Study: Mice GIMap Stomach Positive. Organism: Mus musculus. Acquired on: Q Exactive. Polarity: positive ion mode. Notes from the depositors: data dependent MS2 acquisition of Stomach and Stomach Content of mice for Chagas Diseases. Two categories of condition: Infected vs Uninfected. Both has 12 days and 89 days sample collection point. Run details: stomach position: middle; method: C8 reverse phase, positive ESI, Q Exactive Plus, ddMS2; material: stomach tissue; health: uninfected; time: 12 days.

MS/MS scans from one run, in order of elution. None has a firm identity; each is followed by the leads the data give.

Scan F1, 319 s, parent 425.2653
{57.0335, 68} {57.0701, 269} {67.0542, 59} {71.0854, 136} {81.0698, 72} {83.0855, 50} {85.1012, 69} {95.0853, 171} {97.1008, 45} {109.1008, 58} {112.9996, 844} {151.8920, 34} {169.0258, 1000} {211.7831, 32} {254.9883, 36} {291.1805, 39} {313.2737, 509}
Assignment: [M+H]+ of C20H41O7P; a weak lead is CCCCCCCCCCCCCCCC(=O)OCC(O)COP(=O)(O)OC or something close to it. Class: Glycerophospholipids.
Structure candidates for C20H41O7P [M+H]+, most likely first: 0.40 CCCCCCCCCCCCCCCC(=O)OCC(O)COP(=O)(O)OC; 0.03 CCCCCCCCCCCCCCCC(=O)OC(CO)COP(=O)(O)OC (in silico); 0.57 other
Peak formulas, by exact mass: m/z 313.2737 C19H37O3+; m/z 169.0258 C4H10O5P+; m/z 112.9996 CH6O4P+; m/z 109.1008 C8H13+; m/z 97.1008 C7H13+; m/z 95.0853 C7H11+; m/z 85.1012 C6H13+; m/z 83.0855 C6H11+; m/z 81.0698 C6H9+; m/z 71.0854 C5H11+; m/z 67.0542 C5H7+; m/z 57.0701 C4H9+; m/z 57.0335 C3H5O+

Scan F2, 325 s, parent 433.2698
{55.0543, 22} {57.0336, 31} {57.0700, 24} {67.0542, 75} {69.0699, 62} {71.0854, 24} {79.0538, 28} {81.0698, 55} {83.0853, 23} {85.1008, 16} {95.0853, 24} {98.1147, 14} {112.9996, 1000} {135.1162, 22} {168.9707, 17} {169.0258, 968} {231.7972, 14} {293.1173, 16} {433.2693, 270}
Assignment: By mass alone: 81.0698 C6H9+, 69.0699 C5H9+, 67.0542 C5H7+. Tentative formulas, best first: C22H42O6P+ 0.49. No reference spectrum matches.

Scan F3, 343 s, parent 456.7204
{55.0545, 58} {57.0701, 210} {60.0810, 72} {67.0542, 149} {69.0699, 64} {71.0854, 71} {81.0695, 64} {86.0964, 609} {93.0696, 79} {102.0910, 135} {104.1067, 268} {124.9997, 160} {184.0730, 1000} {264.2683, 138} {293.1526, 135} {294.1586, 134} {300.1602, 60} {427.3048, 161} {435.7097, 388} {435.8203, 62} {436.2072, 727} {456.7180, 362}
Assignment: By mass alone: 104.1067 C5H14NO+, 102.0910 C5H12NO+, 93.0696 C7H9+, 86.0964 C5H12N+, 81.0695 C6H9+, 71.0854 C5H11+, 69.0699 C5H9+, 67.0542 C5H7+, 60.0810 C3H10N+, 57.0701 C4H9+, 55.0545 C4H7+. Often a marker: 104.1067 (choline); isomers are possible. No formula scored well. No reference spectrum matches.

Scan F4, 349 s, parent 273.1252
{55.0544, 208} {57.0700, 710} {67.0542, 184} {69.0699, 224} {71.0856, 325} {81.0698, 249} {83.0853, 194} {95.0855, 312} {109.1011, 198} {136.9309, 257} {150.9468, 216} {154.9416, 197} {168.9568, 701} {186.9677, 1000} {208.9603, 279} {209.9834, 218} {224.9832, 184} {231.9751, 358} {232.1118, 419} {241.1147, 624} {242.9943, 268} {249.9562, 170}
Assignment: By mass alone: 109.1011 C8H13+, 95.0855 C7H11+, 83.0853 C6H11+, 81.0698 C6H9+, 71.0856 C5H11+, 69.0699 C5H9+, 67.0542 C5H7+, 57.0700 C4H9+, 55.0544 C4H7+. No formula scored well. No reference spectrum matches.

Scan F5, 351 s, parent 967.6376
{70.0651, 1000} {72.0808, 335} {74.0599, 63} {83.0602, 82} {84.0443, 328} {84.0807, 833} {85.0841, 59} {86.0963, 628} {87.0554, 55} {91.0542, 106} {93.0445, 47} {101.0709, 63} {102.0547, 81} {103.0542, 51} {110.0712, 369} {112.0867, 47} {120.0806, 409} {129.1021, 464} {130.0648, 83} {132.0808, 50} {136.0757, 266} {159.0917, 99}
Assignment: By mass alone: 159.0917 C10H11N2+, 136.0757 C8H10NO+, 132.0808 C9H10N+, 130.0648 C9H8N+, 129.1021 C6H13N2O+, 120.0806 C8H10N+, 110.0712 C5H8N3+, 103.0542 C8H7+, 102.0547 C4H8NO2+, 101.0709 C4H9N2O+, 91.0542 C7H7+, 87.0554 C3H7N2O+, 86.0963 C5H12N+, 84.0807 C5H10N+, 84.0443 C4H6NO+, 83.0602 C4H7N2+, 74.0599 C3H8NO+, 72.0808 C4H10N+, 70.0651 C4H8N+. Often a marker: 136.0757 (tyrosine immonium), 120.0806 (phenylalanine immonium), 110.0712 (histidine immonium); isomers are possible. No formula scored well. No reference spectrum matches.

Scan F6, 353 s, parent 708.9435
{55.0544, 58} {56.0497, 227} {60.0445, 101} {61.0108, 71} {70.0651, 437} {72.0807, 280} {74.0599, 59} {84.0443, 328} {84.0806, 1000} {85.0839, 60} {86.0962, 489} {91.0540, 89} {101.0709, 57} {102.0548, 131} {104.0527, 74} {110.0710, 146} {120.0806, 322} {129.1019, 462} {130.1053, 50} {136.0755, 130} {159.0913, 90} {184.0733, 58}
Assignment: By mass alone: 159.0913 C10H11N2+, 136.0755 C8H10NO+, 129.1019 C6H13N2O+, 120.0806 C8H10N+, 110.0710 C5H8N3+, 102.0548 C4H8NO2+, 101.0709 C4H9N2O+, 91.0540 C7H7+, 86.0962 C5H12N+, 84.0806 C5H10N+, 84.0443 C4H6NO+, 74.0599 C3H8NO+, 72.0807 C4H10N+, 70.0651 C4H8N+, 60.0445 C2H6NO+, 56.0497 C3H6N+, 55.0544 C4H7+. Often a marker: 120.0806 (phenylalanine immonium), 84.0806 (lysine or pipecolate immonium), 84.0443 (glutamate or glutamine fragment); isomers are possible. No formula scored well. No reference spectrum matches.
